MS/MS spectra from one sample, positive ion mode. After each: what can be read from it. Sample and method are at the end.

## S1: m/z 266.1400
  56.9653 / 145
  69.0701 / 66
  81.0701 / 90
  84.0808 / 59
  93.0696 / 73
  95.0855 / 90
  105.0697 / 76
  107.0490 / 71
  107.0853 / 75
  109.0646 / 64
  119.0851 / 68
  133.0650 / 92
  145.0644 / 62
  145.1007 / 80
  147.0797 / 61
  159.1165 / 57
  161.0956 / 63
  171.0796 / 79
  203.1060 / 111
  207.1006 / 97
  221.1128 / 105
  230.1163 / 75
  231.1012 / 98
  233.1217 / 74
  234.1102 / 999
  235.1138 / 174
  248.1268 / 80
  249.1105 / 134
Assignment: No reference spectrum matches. No formula scored well. Fragments with one fitting formula: 159.1165 C12H15+, 107.0853 C8H11+, 105.0697 C8H9+, 95.0855 C7H11+, 93.0696 C7H9+, 84.0808 C5H10N+, 81.0701 C6H9+, 69.0701 C5H9+. RT 138 s.

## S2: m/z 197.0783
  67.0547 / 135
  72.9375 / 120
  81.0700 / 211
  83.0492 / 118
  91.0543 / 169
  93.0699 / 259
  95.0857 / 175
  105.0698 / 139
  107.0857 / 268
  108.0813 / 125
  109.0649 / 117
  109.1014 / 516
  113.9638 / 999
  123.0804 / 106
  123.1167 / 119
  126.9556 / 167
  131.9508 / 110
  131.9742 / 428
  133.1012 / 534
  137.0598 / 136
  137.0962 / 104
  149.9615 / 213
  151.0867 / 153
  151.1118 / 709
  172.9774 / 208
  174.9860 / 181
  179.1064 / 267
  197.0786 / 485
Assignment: Likely formula C8H14O4 ([M+Na]+, ion C8H14NaO4+). Some main peaks are unassigned, so the spectrum may be mixed. RT 138 s.

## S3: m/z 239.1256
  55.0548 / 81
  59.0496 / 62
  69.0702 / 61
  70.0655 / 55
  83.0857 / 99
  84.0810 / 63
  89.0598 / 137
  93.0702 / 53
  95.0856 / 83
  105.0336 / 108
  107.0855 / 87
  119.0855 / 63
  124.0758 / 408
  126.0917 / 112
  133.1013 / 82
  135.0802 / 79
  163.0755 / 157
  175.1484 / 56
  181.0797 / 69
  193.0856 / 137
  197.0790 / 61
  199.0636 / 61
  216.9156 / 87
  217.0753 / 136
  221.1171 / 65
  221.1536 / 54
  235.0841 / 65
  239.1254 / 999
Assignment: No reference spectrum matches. No formula scored well. Precursor loses C3H6 to 197.0790. Fragments with one fitting formula: 95.0856 C7H11+, 89.0598 C4H9O2+, 84.0810 C5H10N+, 83.0857 C6H11+, 70.0655 C4H8N+, 69.0702 C5H9+, 59.0496 C3H7O+, 55.0548 C4H7+. Commonly read as 89.0598 (polyethylene glycol unit), 84.0810 (lysine or pipecolate immonium), though other structures fit. RT 139 s.

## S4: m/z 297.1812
  67.0545 / 17
  69.0702 / 17
  70.0654 / 13
  71.0495 / 36
  71.0859 / 37
  81.0701 / 62 (C6H9+)
  83.0856 / 13
  95.0602 / 15
  95.0857 / 24
  99.0804 / 28
  107.0856 / 11
  109.1011 / 14
  121.0396 / 80 (C6H5N2O+ (loss of C9H20O3))
  126.0913 / 18
  130.0868 / 12
  131.0857 / 12
  139.0503 / 999 (C6H7N2O2+ (loss of C9H18O2))
  140.0539 / 69
  141.1276 / 37
  151.1484 / 13
  152.0820 / 26
  168.1019 / 22
  200.1180 / 22
  208.1332 / 26
  233.0483 / 12
  245.1174 / 12
  279.1265 / 31
  297.1809 / 623 (precursor)
Assignment: Tentative composition C15H25N2O4+. This spectrum alone may not be enough to confirm it. (p = 0.54). RT 139 s.

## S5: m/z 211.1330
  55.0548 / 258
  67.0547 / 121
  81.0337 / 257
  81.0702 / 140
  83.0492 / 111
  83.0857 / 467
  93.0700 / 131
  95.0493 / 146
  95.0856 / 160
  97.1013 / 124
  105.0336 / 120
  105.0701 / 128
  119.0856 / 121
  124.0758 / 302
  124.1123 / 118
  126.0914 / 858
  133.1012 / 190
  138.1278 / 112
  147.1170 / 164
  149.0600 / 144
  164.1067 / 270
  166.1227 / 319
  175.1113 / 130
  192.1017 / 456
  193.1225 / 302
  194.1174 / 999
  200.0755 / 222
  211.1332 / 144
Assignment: Likely formula C12H18O3 ([M+H]+, ion C12H19O3+). RT 139 s.

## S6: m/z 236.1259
  57.0704 / 86 (C4H9+ (loss of C7H10NNaO3))
  81.0703 / 85 (C6H9+ (loss of C5H10NNaO3))
  93.0701 / 78 (C7H9+ (loss of C4H10NNaO3))
  95.0856 / 81 (C7H11+ (loss of C4H8NNaO3))
  105.0699 / 83 (C8H9+ (loss of C3H10NNaO3))
  107.0855 / 67 (C8H11+ (loss of C3H8NNaO3))
  114.1024 / 118
  119.0856 / 89 (C9H11+ (loss of C2H8NNaO3))
  121.1012 / 56
  131.0858 / 66 (C10H11+ (loss of CH8NNaO3))
  133.1016 / 74
  135.0807 / 85 (C9H11O+ (loss of C2H8NNaO2))
  159.1172 / 75
  162.0373 / 204
  173.1328 / 79
  175.1119 / 62
  177.0551 / 106
  179.1066 / 117 (C11H15O2+ (loss of H4NNaO))
  191.0712 / 53
  191.1062 / 53
  191.1429 / 66
  193.1698 / 59
  195.1495 / 154
  201.1271 / 84
  213.9236 / 150
  217.1227 / 56
  219.1371 / 111
  236.1264 / 999 (precursor)
Assignment: The ion is C11H19NNaO3+. This ion alone may not settle the call. (p = 0.93). RT 139 s.

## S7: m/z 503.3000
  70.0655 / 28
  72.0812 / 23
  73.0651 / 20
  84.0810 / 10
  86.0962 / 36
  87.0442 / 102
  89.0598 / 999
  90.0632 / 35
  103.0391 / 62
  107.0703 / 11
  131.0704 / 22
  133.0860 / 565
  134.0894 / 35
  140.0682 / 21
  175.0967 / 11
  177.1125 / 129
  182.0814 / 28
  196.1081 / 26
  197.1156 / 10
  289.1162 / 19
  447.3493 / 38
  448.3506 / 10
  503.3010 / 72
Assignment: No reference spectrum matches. No formula scored well. Fragments with one fitting formula: 103.0391 C4H7O3+, 89.0598 C4H9O2+, 87.0442 C4H7O2+. Commonly read as 89.0598 (polyethylene glycol unit), though other structures fit. RT 140 s.

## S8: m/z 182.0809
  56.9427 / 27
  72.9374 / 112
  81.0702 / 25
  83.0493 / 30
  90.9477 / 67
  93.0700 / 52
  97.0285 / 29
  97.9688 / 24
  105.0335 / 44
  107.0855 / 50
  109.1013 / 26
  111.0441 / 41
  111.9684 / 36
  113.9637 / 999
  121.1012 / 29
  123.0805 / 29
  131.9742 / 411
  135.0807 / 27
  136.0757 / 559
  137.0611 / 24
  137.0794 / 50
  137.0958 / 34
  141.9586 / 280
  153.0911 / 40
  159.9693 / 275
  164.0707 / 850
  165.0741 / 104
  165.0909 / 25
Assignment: Likely formula C9H11NO3 ([M+H]+, ion C9H12NO3+). Some main peaks are unassigned, so the spectrum may be mixed. RT 140 s.

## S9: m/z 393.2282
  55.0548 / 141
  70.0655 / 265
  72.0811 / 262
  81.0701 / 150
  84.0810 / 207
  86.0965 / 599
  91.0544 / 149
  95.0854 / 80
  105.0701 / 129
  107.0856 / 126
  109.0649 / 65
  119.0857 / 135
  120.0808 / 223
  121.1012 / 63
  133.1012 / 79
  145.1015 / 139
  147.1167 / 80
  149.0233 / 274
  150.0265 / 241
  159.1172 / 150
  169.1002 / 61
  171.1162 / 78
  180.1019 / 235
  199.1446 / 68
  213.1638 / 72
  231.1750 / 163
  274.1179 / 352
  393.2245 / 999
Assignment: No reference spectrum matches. No formula scored well. Precursor loses C6H10O5 to 231.1750, C6H12O6 to 213.1638. Fragments with one fitting formula: 159.1172 C12H15+, 147.1167 C11H15+, 145.1015 C11H13+, 120.0808 C8H10N+, 119.0857 C9H11+, 107.0856 C8H11+, 105.0701 C8H9+, 95.0854 C7H11+, 91.0544 C7H7+, 86.0965 C5H12N+, 84.0810 C5H10N+, 81.0701 C6H9+, 72.0811 C4H10N+, 70.0655 C4H8N+, 55.0548 C4H7+. Commonly read as 120.0808 (phenylalanine immonium), 91.0544 (benzyl or tropylium), 86.0965 (leucine or isoleucine immonium), though other structures fit. RT 141 s.

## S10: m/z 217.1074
  55.0548 / 102 (C4H7+ (loss of C6H10O5))
  67.0546 / 36
  71.0495 / 61 (C4H7O+ (loss of C6H10O4))
  79.0544 / 45 (C6H7+ (loss of C4H10O5))
  81.0701 / 52 (C6H9+ (loss of C4H8O5))
  83.0493 / 166 (C5H7O+ (loss of C5H10O4))
  83.0857 / 48 (C6H11+ (loss of C4H6O5))
  89.0598 / 95 (C4H9O2+ (loss of C6H8O3))
  101.0598 / 312 (C5H9O2+ (loss of C5H8O3))
  107.0856 / 402 (C8H11+ (loss of C2H6O5))
  108.0891 / 46
  111.0441 / 999 (C6H7O2+ (loss of C4H10O3))
  111.0804 / 41 (C7H11O+ (loss of C3H6O4))
  112.0474 / 75
  125.0962 / 134 (C8H13O+ (loss of C2H4O4))
  129.0547 / 382 (C6H9O3+ (loss of C4H8O2))
  135.0803 / 74 (C9H11O+ (loss of CH6O4))
  147.0654 / 119 (C6H11O4+ (loss of C4H6O))
  153.0911 / 496 (C9H13O2+ (loss of CH2O2 + H2O))
  154.0946 / 46
  155.0704 / 537 (C8H11O3+ (loss of C2H6O2))
  156.0739 / 47
  173.0810 / 528 (C8H13O4+ (loss of C2H4O))
  174.0841 / 52
  181.0860 / 705 (C10H13O3+ (loss of 2 H2O))
  182.0894 / 99
  199.0965 / 147 (C10H15O4+ (loss of H2O))
  217.1070 / 483 (precursor)
Assignment: Likely formula C10H16O5 ([M+H]+, ion C10H17O5+). (p = 0.85). RT 141 s.

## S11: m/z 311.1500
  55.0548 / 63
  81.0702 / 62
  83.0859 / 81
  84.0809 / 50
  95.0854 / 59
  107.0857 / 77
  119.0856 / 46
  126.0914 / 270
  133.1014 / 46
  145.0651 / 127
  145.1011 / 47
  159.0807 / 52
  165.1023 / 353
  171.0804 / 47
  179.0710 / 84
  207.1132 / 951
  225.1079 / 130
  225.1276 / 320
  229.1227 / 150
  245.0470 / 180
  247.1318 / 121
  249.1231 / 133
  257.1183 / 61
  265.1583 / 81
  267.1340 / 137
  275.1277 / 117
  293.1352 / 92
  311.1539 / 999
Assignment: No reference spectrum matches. No formula scored well. Precursor loses 2 H2O to 275.1277. Fragments with one fitting formula: 107.0857 C8H11+, 95.0854 C7H11+, 84.0809 C5H10N+, 83.0859 C6H11+, 81.0702 C6H9+, 55.0548 C4H7+. RT 142 s.

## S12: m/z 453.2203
  70.0654 / 134 (C4H8N+)
  83.0859 / 177 (C6H11+)
  109.0648 / 238 (C7H9O+)
  123.0805 / 174 (C8H11O+)
  126.0916 / 369 (C7H12NO+)
  130.0497 / 124 (C5H8NO3+)
  138.0551 / 149 (C7H8NO2+)
  148.0605 / 320 (C5H10NO4+)
  151.1119 / 999 (C10H15O+)
  156.0654 / 112 (C7H10NO3+)
  164.0706 / 165 (C9H10NO2+)
  174.0552 / 135 (C10H8NO2+)
  179.1068 / 124 (C11H15O2+)
  182.0812 / 209 (C9H12NO3+)
  192.0655 / 255 (C10H10NO3+)
  194.1178 / 206 (C11H16NO2+)
  195.0992 / 205 (C6H15N2O5+)
  196.1336 / 164 (C11H18NO2+)
  198.1492 / 166 (C11H20NO2+)
  220.0610 / 270 (C11H10NO4+)
  238.0713 / 437 (C11H12NO5+)
  256.0812 / 596 (C11H14NO6+ (loss of C11H19NO2))
  292.1158 / 110
  310.1287 / 157 (C15H20NO6+ (loss of C7H13NO2))
  328.1392 / 748 (C15H22NO7+ (loss of C7H11NO))
  329.1424 / 131
  435.2111 / 171 (C22H31N2O7+ (loss of H2O))
  453.2253 / 688 (precursor)
Assignment: Likely formula C22H32N2O8 ([M+H]+, ion C22H33N2O8+). (p = 0.77). RT 142 s.

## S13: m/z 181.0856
  55.0548 / 123 (C4H7+ (loss of C6H6O3))
  56.9653 / 54
  67.0546 / 100 (C5H7+ (loss of C5H6O3))
  79.0545 / 191 (C6H7+ (loss of C4H6O3))
  81.0700 / 92 (C6H9+ (loss of C4H4O3))
  83.0493 / 412 (C5H7O+ (loss of C5H6O2))
  83.0858 / 70 (C6H11+ (loss of C4H2O3))
  89.0599 / 80 (C4H9O2+ (loss of C6H4O))
  93.0699 / 92 (C7H9+ (loss of C3H4O3))
  97.0285 / 536 (C5H5O2+ (loss of C5H8O))
  107.0856 / 667 (C8H11+ (loss of C2H2O3))
  108.0887 / 61
  111.0441 / 801 (C6H7O2+ (loss of C4H6O))
  111.9685 / 122
  112.0474 / 66
  121.0650 / 55 (C8H9O+ (loss of C2H4O2))
  121.1013 / 93
  125.0962 / 162 (C8H13O+ (loss of C2O2))
  129.0547 / 326 (C6H9O3+ (loss of C4H4))
  129.9791 / 68
  135.0805 / 191 (C9H11O+ (loss of CH2O2))
  136.0757 / 662
  140.9511 / 41
  153.0911 / 714 (C9H13O2+ (loss of CO))
  154.0949 / 73
  157.9739 / 42
  164.0707 / 999
  181.0861 / 72 (precursor)
Assignment: Tentative composition C10H13O3+. (p = 0.73). RT 143 s.

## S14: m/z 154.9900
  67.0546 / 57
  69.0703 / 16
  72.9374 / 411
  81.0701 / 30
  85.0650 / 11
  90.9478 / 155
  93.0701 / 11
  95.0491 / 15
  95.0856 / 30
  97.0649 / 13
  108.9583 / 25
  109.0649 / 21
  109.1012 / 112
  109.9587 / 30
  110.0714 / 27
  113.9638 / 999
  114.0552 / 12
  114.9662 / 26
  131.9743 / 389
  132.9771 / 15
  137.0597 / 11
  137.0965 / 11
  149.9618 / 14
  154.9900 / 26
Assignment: Reads as inorganic or metal-containing ion. (p = 0.80). RT 143 s.

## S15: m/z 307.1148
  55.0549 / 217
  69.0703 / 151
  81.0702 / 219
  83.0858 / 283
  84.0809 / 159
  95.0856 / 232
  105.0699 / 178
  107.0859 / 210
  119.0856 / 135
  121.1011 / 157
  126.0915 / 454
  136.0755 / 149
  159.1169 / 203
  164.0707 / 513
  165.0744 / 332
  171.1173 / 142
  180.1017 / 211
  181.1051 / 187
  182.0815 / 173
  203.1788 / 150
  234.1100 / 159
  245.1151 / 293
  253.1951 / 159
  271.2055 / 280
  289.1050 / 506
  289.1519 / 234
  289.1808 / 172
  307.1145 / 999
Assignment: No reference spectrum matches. No formula scored well. Precursor loses H2O to 289.1050. Fragments with one fitting formula: 119.0856 C9H11+, 107.0859 C8H11+, 105.0699 C8H9+, 95.0856 C7H11+, 84.0809 C5H10N+, 83.0858 C6H11+, 81.0702 C6H9+, 69.0703 C5H9+, 55.0549 C4H7+. Commonly read as 84.0809 (lysine or pipecolate immonium), though other structures fit. RT 143 s.

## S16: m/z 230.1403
  55.0547 / 115 (C4H7+ (loss of C7H13NO4))
  79.0546 / 89 (C6H7+ (loss of C5H13NO4))
  81.0700 / 137 (C6H9+ (loss of C5H11NO4))
  83.0858 / 191 (C6H11+ (loss of C5H9NO4))
  93.0699 / 229 (C7H9+ (loss of C4H11NO4))
  95.0855 / 122 (C7H11+ (loss of C4H9NO4))
  105.0699 / 102 (C8H9+ (loss of C3H11NO4))
  107.0856 / 153 (C8H11+ (loss of C3H9NO4))
  119.0855 / 97 (C9H11+ (loss of C2H9NO4))
  121.1011 / 107
  126.0914 / 361 (C7H12NO+ (loss of C4H8O3))
  131.0858 / 91 (C10H11+ (loss of CH9NO4))
  133.1009 / 110
  135.0808 / 135 (C9H11O+ (loss of C2H9NO3))
  138.1277 / 87 (C9H16N+ (loss of C2H4O4))
  149.0963 / 245 (C10H13O+ (loss of CH7NO3))
  152.1071 / 91 (C9H14NO+ (loss of C2H6O3))
  153.0911 / 134 (C9H13O2+ (loss of C2H7NO2))
  157.1018 / 94
  166.1227 / 157 (C10H16NO+ (loss of CH2O2 + H2O))
  167.1062 / 97 (C10H15O2+ (loss of CH5NO2))
  185.1326 / 102
  194.1176 / 999 (C11H16NO2+ (loss of 2 H2O))
  195.1014 / 111 (C11H15O3+ (loss of H2O + NH3))
  195.1205 / 131
  212.1283 / 391 (C11H18NO3+ (loss of H2O))
  213.1125 / 217 (C11H17O4+ (loss of NH3))
  230.1398 / 142 (precursor)
Assignment: Likely formula C11H19NO4 ([M+H]+, ion C11H20NO4+). (p = 0.85). RT 143 s.

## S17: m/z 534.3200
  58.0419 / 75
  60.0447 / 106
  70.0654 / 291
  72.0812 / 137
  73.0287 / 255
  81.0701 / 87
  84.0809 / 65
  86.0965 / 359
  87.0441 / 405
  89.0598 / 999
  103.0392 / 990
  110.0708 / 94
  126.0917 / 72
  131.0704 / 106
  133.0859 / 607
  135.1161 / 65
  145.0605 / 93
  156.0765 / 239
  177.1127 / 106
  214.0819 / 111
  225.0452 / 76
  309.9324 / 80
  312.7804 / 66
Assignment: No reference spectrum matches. No formula scored well. Fragments with one fitting formula: 145.0605 C5H9N2O3+, 103.0392 C4H7O3+, 89.0598 C4H9O2+, 87.0441 C4H7O2+, 86.0965 C5H12N+, 84.0809 C5H10N+, 81.0701 C6H9+, 73.0287 C3H5O2+, 72.0812 C4H10N+, 70.0654 C4H8N+, 60.0447 C2H6NO+. Commonly read as 89.0598 (polyethylene glycol unit), 86.0965 (leucine or isoleucine immonium), 70.0654 (proline immonium), though other structures fit. RT 144 s.

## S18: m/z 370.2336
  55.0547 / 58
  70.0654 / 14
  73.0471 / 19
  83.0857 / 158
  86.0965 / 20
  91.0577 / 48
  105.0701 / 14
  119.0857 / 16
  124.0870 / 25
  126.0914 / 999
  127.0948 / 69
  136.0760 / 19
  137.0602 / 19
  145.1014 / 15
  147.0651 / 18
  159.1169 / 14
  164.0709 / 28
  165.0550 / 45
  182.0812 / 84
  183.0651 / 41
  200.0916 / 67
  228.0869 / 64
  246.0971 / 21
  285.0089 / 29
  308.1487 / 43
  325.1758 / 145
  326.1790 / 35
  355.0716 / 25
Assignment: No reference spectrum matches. Candidate ion formulas, none certain: C18H32N3O5+ (74% of fragment height). Precursor loses C2H7N to 325.1758. Fragments with one fitting formula: 83.0857 C6H11+, 55.0547 C4H7+. RT 145 s.

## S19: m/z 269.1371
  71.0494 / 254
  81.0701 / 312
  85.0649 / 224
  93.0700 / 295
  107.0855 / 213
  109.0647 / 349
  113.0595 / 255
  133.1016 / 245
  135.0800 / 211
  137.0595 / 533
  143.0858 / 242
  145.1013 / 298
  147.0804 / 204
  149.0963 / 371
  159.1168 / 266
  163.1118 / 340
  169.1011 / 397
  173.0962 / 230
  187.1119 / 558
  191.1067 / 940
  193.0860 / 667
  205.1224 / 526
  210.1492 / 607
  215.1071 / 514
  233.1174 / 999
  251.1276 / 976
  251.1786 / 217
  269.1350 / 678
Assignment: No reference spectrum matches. No formula scored well. Precursor loses H2O to 251.1276, 2 H2O to 233.1174, 3 H2O to 215.1071, CH2O2 + H2O to 205.1224. Fragments with one fitting formula: 169.1011 C13H13+, 159.1168 C12H15+, 145.1013 C11H13+, 143.0858 C11H11+, 107.0855 C8H11+, 93.0700 C7H9+, 81.0701 C6H9+. RT 146 s.

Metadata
Sample origin: Rattus norvegicus
Acquired on: Q Exactive
Study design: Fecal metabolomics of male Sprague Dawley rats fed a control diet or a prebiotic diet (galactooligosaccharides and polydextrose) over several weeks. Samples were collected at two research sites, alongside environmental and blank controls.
Material: feces
Title: ONR RatStudy
